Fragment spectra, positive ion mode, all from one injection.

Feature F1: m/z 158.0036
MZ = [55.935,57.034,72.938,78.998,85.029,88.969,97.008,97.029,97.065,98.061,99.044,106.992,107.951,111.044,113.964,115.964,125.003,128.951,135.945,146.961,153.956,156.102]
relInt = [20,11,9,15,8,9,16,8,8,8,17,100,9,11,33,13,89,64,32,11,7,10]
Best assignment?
Reads as inorganic or metal-containing ion. This scan alone may not settle the call. It comes off at 124 s.

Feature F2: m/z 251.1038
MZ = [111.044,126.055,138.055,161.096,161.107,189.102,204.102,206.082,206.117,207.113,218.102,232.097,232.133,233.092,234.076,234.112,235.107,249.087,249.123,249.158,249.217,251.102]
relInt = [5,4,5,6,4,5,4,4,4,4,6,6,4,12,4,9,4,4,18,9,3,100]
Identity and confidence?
Tentative composition C12H15N2O4+. The call may need more than this one scan. It comes off at 124 s.
Fragment ions: m/z 251.102 C12H15N2O4+ (precursor); m/z 234.076 C12H12NO4+ (NH3 lost); m/z 233.092 C12H13N2O3+ (H2O lost); m/z 207.113 C11H15N2O2+ (CO2 lost); m/z 206.082 C11H12NO3+ (CH3NO lost); m/z 189.102 C11H13N2O+ (CH2O3 lost); m/z 161.107 C10H13N2+ (C2H2O4 lost); m/z 161.096 C11H13O+ (CH2N2O3 lost); m/z 138.055 C7H8NO2+ (C5H7NO2 lost); m/z 126.055 C6H8NO2+ (C6H7NO2 lost); m/z 111.044 C6H7O2+ (C6H8N2O2 lost)

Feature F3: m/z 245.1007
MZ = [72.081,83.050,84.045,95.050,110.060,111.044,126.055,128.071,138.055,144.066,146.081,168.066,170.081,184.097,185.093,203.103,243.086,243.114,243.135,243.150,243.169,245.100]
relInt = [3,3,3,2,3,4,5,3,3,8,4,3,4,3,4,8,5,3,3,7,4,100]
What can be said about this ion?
By mass alone: 95.050 C6H7O+, 84.045 C4H6NO+, 83.050 C5H7O+, 72.081 C4H10N+. Commonly read as 84.045 (glutamate or glutamine fragment), though other structures fit. It comes off at 124 s.

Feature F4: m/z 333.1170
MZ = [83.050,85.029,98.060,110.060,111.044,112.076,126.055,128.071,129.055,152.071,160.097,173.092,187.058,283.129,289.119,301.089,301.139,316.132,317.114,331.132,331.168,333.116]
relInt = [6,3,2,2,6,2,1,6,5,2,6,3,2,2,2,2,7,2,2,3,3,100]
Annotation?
Neutral losses: C6H10O4 to 187.058. By mass alone: 112.076 C6H10NO+, 98.060 C5H8NO+, 85.029 C4H5O2+, 83.050 C5H7O+. It comes off at 125 s.

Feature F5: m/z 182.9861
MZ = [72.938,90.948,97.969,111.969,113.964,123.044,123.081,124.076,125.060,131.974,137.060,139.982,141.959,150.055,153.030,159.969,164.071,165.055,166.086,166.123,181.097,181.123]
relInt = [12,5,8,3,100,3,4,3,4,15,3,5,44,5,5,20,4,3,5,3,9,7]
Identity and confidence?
Reads as inorganic or metal-containing ion. It comes off at 125 s.

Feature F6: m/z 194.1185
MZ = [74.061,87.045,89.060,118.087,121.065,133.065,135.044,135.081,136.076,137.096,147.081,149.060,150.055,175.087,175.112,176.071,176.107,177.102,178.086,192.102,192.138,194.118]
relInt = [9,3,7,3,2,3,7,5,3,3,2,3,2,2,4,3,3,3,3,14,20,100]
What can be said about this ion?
C11H16NO2+; most likely C11H15NO2 as [M+H]+. No structure assigned. It comes off at 126 s.
Fragment ions: m/z 194.118 C11H16NO2+ (precursor); m/z 178.086 C10H12NO2+ (CH4 lost); m/z 176.107 C11H14NO+ (H2O lost); m/z 150.055 C8H8NO2+ (C3H8 lost); m/z 149.060 C9H9O2+ (C2H7N lost); m/z 147.081 C10H11O+ (CH5NO lost); m/z 137.096 C9H13O+ (C2H3NO lost); m/z 136.076 C8H10NO+ (C3H6O lost); m/z 135.081 C9H11O+ (C2H5NO lost); m/z 135.044 C8H7O2+ (C3H9N lost); m/z 133.065 C9H9O+ (C2H7NO lost); m/z 121.065 C8H9O+ (C3H7NO lost); m/z 118.087 C5H12NO2+ (C6H4 lost); m/z 87.045 C4H7O2+ (C7H9N lost); m/z 74.061 C3H8NO+ (C8H8O lost)

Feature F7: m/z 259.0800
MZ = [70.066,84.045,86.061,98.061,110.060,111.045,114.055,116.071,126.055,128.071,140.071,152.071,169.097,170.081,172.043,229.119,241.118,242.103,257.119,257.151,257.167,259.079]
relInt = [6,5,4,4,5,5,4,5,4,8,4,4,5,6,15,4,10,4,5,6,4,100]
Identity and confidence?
By mass alone: 116.071 C5H10NO2+, 114.055 C5H8NO2+, 111.045 C6H7O2+, 110.060 C6H8NO+, 98.061 C5H8NO+, 86.061 C4H8NO+, 84.045 C4H6NO+, 70.066 C4H8N+. Commonly read as 84.045 (glutamate or glutamine fragment), 70.066 (proline immonium), though other structures fit. It comes off at 126 s.

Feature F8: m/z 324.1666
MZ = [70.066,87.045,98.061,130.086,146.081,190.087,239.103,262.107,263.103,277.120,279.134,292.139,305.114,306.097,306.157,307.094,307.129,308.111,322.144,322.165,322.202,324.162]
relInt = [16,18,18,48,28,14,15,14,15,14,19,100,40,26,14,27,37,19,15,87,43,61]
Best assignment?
C13H26NO8+; most likely C13H25NO8 as [M+H]+. No structure assigned. It comes off at 126 s.

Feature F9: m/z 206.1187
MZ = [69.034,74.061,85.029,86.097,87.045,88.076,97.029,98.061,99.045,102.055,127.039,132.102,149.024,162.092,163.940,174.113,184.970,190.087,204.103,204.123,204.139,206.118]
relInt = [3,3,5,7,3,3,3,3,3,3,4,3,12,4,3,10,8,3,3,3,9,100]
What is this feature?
Tentative composition C12H16NO2+. The call may need more than this one scan. It comes off at 127 s.
Fragment ions: m/z 206.118 C12H16NO2+ (precursor); m/z 190.087 C11H12NO2+ (CH4 lost); m/z 162.092 C10H12NO+ (C2H4O lost); m/z 102.055 C4H8NO2+ (C8H8 lost); m/z 99.045 C5H7O2+ (C7H9N lost); m/z 98.061 C5H8NO+ (C7H8O lost); m/z 97.029 C5H5O2+ (C7H11N lost); m/z 88.076 C4H10NO+ (C8H6O lost); m/z 87.045 C4H7O2+ (C8H9N lost); m/z 86.097 C5H12N+ (C7H4O2 lost); m/z 85.029 C4H5O2+ (C8H11N lost); m/z 74.061 C3H8NO+ (C9H8O lost); m/z 69.034 C4H5O+ (C8H11NO lost)

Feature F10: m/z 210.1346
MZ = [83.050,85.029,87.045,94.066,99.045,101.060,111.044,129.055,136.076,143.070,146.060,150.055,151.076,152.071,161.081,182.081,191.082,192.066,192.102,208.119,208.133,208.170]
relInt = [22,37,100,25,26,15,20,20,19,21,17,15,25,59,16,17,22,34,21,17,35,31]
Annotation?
Tentative composition C8H20NO5+. It comes off at 127 s.

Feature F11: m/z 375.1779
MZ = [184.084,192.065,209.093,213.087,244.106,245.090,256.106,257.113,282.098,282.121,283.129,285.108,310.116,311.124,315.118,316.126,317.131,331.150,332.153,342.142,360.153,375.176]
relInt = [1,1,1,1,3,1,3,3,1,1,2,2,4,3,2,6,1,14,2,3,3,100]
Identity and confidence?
C16H27N2O8+; most likely C16H26N2O8 as [M+H]+. No structure assigned. It comes off at 128 s.
Fragment ions: m/z 375.176 C16H27N2O8+ (precursor); m/z 360.153 C15H24N2O8+•; m/z 342.142 C15H22N2O7+•; m/z 331.150 C14H23N2O7+ (C2H4O lost); m/z 316.126 C13H20N2O7+•; m/z 315.118 C13H19N2O7+ (C3H8O lost); m/z 311.124 C14H19N2O6+ (C2H8O2 lost); m/z 310.116 C14H18N2O6+•; m/z 285.108 C12H17N2O6+ (C4H10O2 lost); m/z 283.129 C13H19N2O5+ (C3H8O3 lost); m/z 282.098 C13H16NO6+ (C3H11NO2 lost); m/z 257.113 C11H17N2O5+ (C5H10O3 lost); m/z 256.106 C11H16N2O5+•; m/z 244.106 C10H16N2O5+•; m/z 213.087 C9H13N2O4+ (C7H14O4 lost); m/z 209.093 C10H13N2O3+ (C6H14O5 lost); m/z 192.065 C10H10NO3+ (C6H17NO5 lost)

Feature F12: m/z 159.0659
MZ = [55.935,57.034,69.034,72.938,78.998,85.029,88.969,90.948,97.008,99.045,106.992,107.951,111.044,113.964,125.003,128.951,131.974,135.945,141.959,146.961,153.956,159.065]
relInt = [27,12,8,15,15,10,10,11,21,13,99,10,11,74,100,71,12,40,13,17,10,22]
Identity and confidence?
Tentative composition C7H11O4+. Possibly formed in the source. Much of the strong signal is not assigned to this ion. It comes off at 128 s.

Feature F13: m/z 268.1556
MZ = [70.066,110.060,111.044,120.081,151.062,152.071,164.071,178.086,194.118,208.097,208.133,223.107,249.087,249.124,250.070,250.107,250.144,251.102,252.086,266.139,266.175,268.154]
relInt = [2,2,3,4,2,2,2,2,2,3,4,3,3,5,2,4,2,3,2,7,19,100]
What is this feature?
Tentative composition C14H22NO4+. It comes off at 128 s.

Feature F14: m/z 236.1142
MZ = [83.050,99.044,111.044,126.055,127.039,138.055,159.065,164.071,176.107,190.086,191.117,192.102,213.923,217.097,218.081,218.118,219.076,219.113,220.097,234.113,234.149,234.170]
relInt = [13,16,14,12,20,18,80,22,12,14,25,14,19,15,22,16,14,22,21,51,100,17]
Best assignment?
Tentative composition C9H18NO6+. This scan alone may not settle the call. It comes off at 128 s.

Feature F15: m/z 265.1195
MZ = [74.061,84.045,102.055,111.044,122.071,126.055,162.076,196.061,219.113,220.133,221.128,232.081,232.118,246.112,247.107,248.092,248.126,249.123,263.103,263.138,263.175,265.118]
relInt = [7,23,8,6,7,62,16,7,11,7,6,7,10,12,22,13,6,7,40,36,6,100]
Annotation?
Neutral losses: NH3 to 248.092. By mass alone: 111.044 C6H7O2+, 102.055 C4H8NO2+, 84.045 C4H6NO+, 74.061 C3H8NO+. Commonly read as 84.045 (glutamate or glutamine fragment), though other structures fit. It comes off at 129 s.

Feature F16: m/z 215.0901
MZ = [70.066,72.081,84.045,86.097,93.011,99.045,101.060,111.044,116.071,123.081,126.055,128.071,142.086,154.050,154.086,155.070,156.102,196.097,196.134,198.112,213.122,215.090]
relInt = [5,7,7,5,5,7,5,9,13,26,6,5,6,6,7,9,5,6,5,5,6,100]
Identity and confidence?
By mass alone: 101.060 C5H9O2+, 99.045 C5H7O2+, 84.045 C4H6NO+, 72.081 C4H10N+, 70.066 C4H8N+. Commonly read as 84.045 (glutamate or glutamine fragment), 70.066 (proline immonium), though other structures fit. It comes off at 129 s.

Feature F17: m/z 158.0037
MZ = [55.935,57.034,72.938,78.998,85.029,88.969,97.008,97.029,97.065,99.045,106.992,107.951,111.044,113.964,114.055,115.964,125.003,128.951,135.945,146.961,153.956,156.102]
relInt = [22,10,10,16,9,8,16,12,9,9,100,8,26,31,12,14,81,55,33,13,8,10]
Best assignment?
By mass alone: 97.029 C5H5O2+, 85.029 C4H5O2+. It comes off at 129 s.

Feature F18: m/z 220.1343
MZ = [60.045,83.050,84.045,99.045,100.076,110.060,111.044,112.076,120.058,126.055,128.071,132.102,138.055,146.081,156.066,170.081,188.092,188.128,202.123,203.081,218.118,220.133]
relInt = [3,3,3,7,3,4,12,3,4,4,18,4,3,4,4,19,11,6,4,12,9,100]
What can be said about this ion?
Tentative composition C13H18NO2+. It comes off at 130 s.
Fragment ions: m/z 220.133 C13H18NO2+ (precursor); m/z 202.123 C13H16NO+ (H2O lost); m/z 138.055 C7H8NO2+ (C6H10 lost); m/z 132.102 C6H14NO2+ (C7H4 lost); m/z 128.071 C6H10NO2+ (C7H8 lost); m/z 126.055 C6H8NO2+ (C7H10 lost); m/z 120.058 C8H8O+•; m/z 112.076 C6H10NO+ (C7H8O lost); m/z 111.044 C6H7O2+ (C7H11N lost); m/z 110.060 C6H8NO+ (C7H10O lost); m/z 100.076 C5H10NO+ (C8H8O lost); m/z 99.045 C5H7O2+ (C8H11N lost); m/z 84.045 C4H6NO+ (C9H12O lost); m/z 83.050 C5H7O+ (C8H11NO lost); m/z 60.045 C2H6NO+ (C11H12O lost)

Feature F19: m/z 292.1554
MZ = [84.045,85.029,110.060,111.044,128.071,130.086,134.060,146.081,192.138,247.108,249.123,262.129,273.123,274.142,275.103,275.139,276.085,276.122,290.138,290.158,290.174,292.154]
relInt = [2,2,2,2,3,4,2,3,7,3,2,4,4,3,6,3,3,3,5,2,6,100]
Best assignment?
Tentative composition C16H22NO4+. It comes off at 130 s.
Fragment ions: m/z 292.154 C16H22NO4+ (precursor); m/z 192.138 C12H18NO+ (C4H4O3 lost); m/z 146.081 C6H12NO3+ (C10H10O lost); m/z 134.060 C8H8NO+ (C8H14O3 lost); m/z 130.086 C6H12NO2+ (C10H10O2 lost); m/z 128.071 C6H10NO2+ (C10H12O2 lost); m/z 111.044 C6H7O2+ (C10H15NO2 lost); m/z 110.060 C6H8NO+ (C10H14O3 lost); m/z 85.029 C4H5O2+; m/z 84.045 C4H6NO+

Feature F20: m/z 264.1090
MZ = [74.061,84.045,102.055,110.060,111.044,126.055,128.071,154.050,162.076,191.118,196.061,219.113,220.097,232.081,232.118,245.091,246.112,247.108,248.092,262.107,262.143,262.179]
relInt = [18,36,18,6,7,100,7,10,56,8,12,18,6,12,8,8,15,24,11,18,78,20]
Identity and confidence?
Tentative composition C10H18NO7+. The call may need more than this one scan. It comes off at 130 s.
Fragment ions: m/z 232.081 C9H14NO6+ (CH4O lost); m/z 196.061 C9H10NO4+ (CH8O3 lost); m/z 162.076 C6H12NO4+ (C4H6O3 lost); m/z 154.050 C7H8NO3+ (C3H10O4 lost); m/z 128.071 C6H10NO2+ (C4H8O5 lost); m/z 126.055 C6H8NO2+ (C4H10O5 lost); m/z 111.044 C6H7O2+ (C4H11NO5 lost); m/z 110.060 C6H8NO+ (C4H10O6 lost); m/z 102.055 C4H8NO2+ (C6H10O5 lost); m/z 84.045 C4H6NO+ (C6H12O6 lost); m/z 74.061 C3H8NO+ (C7H10O6 lost)

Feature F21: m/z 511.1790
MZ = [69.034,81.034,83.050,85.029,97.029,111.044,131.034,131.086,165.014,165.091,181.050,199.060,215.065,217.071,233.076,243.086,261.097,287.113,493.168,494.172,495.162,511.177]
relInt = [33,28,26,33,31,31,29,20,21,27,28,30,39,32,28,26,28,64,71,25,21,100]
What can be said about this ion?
Neutral losses: H2O to 493.168. Ranked ion formulas (unconfirmed): C19H31N2O14+ (score 0.76, explains 91%). Under C19H31N2O14+: peaks explained: 493.168 C19H29N2O13+, 287.113 C13H19O7+, 261.097 C11H17O7+, 243.086 C11H15O6+, 233.076 C8H13N2O6+, 217.071 C9H13O6+, 199.060 C9H11O5+, 181.050 C9H9O4+, 165.091 C10H13O2+, 131.086 C10H11+, 131.034 C5H7O4+, 111.044 C6H7O2+, 97.029 C5H5O2+, 85.029 C4H5O2+, 83.050 C5H7O+, 81.034 C5H5O+, 69.034 C4H5O+. It comes off at 131 s.

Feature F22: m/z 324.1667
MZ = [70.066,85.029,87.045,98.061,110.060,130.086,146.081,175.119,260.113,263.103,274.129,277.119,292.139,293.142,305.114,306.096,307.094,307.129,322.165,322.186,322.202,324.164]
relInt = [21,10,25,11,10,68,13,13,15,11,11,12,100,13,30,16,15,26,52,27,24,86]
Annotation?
Neutral losses: CH4O to 292.139. By mass alone: 146.081 C6H12NO3+, 98.061 C5H8NO+, 87.045 C4H7O2+, 85.029 C4H5O2+, 70.066 C4H8N+. Commonly read as 70.066 (proline immonium), though other structures fit. It comes off at 132 s.

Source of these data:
Listed for the study as a whole: Synechococcus, environmental samples
Acquired on: Q Exactive HF-X
Preparation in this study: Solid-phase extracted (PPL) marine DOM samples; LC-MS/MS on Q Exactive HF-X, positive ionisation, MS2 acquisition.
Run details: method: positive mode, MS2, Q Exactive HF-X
Dataset: DOM Interlab-LCMS 2021 - lab 18
Accession: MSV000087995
